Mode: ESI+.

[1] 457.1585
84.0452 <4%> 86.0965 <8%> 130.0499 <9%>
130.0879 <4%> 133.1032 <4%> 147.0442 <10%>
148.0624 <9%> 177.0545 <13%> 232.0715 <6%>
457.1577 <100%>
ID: Likely formula C21H26N2O8 ([M+Na]+, ion C21H26N2NaO8+). Class: Benzene and substituted derivatives. Another ion of the same compound would help confirm this. Retention time: 171 s.
Fragment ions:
- 84.0452 = C4H6NO+
- 86.0965 = C5H12N+
- 130.0499 = C5H8NO3+
- 147.0442 = C9H7O2+
- 148.0624 = C8H8N2O+•
- 177.0545 = C10H9O3+
- 232.0715 = C11H13NaO4+•
- 457.1577 = C21H26N2NaO8+ precursor

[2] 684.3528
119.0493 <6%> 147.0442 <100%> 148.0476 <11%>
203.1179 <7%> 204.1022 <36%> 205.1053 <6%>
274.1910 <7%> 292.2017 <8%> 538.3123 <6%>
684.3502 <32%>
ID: Candidate ion formulas, none certain: C33H54N3O10S+ 0.08. Retention time: 171 s.

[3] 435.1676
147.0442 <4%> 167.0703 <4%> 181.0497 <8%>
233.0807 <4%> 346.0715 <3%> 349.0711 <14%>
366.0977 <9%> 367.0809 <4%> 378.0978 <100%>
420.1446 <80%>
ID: Best ion formula, uncertain: C22H27O9+. Retention time: 172 s.

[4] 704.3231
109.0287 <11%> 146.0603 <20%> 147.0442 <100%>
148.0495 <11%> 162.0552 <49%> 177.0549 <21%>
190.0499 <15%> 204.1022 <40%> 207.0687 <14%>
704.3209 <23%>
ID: Candidate ion formulas, none certain: C40H46F3N3O3P+ 0.84. If right, neutral C40H45F3N3O3P, [M+H]+. Retention time: 172 s.

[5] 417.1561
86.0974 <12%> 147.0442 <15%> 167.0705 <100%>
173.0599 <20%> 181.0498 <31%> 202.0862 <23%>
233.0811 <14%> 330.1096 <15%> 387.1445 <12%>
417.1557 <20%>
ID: Mass differences fit CH2O to 387.1445. Fragments with one fitting formula: 86.0974 C5H12N+. Retention time: 172 s.

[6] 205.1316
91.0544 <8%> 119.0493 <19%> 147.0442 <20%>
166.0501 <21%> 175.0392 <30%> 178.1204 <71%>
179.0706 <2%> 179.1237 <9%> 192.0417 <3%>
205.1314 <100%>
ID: Best ion formula, uncertain: C10H18N2NaO+. Retention time: 172 s.

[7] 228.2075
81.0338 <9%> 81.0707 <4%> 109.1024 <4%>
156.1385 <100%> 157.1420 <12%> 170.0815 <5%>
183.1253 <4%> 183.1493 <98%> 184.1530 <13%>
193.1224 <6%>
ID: Best ion formula, uncertain: C12H26N3O+. This scan alone may not settle the call. Retention time: 172 s.
Fragment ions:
- 81.0338 = C5H5O+ (loss of C7H21N3)
- 81.0707 = C6H9+ (loss of C6H17N3O)
- 156.1385 = C9H18NO+ (loss of C3H8N2)
- 183.1493 = C10H19N2O+ (loss of C2H7N)

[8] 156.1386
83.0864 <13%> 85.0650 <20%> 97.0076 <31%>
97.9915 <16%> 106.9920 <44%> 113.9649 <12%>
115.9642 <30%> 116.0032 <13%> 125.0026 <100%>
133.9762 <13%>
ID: Best ion formula, uncertain: C9H18NO+. May be an in-source fragment. Some main peaks are unassigned, so the spectrum may be mixed. Retention time: 173 s.

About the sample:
Source: Zea mays
Instrument: Q-Exactive
Preparation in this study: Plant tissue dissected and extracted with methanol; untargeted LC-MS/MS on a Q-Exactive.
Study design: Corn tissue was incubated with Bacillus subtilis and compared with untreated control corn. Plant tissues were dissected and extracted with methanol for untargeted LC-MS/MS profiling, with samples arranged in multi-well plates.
Extract: methanol
Treatment: untreated control
Material: corn plant tissue
Study: Corn-Bacillus Interaction V
Repository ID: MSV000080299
